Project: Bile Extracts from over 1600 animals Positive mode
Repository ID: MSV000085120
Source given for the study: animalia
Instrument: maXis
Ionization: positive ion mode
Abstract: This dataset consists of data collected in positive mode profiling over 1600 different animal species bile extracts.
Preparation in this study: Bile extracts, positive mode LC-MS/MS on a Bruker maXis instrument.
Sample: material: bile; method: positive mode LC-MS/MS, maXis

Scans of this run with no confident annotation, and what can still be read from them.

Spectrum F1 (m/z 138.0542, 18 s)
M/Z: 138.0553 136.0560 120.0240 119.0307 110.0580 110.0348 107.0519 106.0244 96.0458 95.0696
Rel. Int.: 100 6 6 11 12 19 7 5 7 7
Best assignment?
Tentative composition C7H8NO2+.

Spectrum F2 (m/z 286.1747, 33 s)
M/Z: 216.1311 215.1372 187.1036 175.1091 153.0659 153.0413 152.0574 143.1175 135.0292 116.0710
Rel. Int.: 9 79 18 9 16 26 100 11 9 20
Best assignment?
By mass alone: 116.0710 C5H10NO2+.

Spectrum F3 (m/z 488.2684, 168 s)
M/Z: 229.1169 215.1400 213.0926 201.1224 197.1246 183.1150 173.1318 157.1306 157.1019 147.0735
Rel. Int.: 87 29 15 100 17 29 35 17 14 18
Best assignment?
By mass alone: 157.1019 C12H13+.

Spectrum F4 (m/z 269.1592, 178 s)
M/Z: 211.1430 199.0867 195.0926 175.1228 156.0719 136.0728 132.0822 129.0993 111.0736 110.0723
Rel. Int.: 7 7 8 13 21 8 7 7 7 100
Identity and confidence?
Ion C12H21N4O3+, likely [M+H]+ of C12H20N4O3; structure open. Class: Carboxylic acids and derivatives.
Fragment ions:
136.0728 C3H10N3O3+
175.1228 C11H15N2+
211.1430 C11H19N2O2+

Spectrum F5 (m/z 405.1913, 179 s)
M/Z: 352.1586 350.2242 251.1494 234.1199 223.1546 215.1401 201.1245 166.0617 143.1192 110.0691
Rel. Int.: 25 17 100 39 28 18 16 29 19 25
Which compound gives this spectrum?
Unassigned.

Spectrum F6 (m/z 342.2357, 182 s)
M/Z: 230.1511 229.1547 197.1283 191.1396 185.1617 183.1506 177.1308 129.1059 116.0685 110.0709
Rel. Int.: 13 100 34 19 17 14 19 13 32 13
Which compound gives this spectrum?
Ion C17H32N3O4+, likely [M+H]+ of C17H31N3O4; structure open. A better scan would help confirm this.
Fragment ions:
110.0709 C5H8N3+
191.1396 C8H19N2O3+
197.1283 C10H17N2O2+
229.1547 C11H21N2O3+

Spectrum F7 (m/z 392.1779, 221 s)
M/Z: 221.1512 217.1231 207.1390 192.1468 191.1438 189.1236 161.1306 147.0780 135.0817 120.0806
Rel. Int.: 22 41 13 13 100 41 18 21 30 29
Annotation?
By mass alone: 120.0806 C8H10N+.

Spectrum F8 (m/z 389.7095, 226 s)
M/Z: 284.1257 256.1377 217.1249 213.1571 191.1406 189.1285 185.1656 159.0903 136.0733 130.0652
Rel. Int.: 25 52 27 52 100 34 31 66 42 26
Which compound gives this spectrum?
By mass alone: 130.0652 C9H8N+.

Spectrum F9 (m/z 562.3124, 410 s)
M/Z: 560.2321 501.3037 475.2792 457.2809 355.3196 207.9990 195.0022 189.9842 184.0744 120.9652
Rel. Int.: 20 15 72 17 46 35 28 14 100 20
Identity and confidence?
Tentative composition C25H50NNaO9P+. Another ion of the same compound would help confirm this.
Fragment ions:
195.0022 C3H9NaO6P+
355.3196 C22H43O3+

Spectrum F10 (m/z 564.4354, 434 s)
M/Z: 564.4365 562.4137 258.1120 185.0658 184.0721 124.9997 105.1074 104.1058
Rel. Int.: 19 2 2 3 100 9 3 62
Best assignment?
Tentatively the lipid LPC O-22:1 (C30H62NO6P, [M+H]+).
Fragment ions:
104.1058 C5H14NO+
124.9997 C2H6O4P+
184.0721 C5H15NO4P+
564.4365 C30H63NO6P+ (precursor)

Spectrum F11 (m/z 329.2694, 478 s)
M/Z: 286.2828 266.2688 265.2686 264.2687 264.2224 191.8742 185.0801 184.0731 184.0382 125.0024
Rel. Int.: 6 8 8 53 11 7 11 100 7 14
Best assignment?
No annotation.
